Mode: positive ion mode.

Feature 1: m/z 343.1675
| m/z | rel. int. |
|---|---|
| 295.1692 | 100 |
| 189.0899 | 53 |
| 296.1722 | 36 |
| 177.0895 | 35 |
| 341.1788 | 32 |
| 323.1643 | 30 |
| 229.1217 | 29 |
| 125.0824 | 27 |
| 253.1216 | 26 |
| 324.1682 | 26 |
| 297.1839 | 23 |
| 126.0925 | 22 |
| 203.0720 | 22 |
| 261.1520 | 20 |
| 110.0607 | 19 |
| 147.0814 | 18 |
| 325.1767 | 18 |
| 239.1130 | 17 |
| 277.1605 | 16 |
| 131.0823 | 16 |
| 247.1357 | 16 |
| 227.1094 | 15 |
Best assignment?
Ion formula probably C24H23O2+. Possibly formed in the source. Much of the strong signal is not assigned to this ion. Elutes at 5.4 min.

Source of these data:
The study covers: Homo sapiens, Rattus norvegicus
Mass spectrometer: maXis
Preparation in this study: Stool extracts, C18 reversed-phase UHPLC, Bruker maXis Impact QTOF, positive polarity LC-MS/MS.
Sample: method: C18 RP-UHPLC, positive mode, Bruker maXis Impact; material: stool
Data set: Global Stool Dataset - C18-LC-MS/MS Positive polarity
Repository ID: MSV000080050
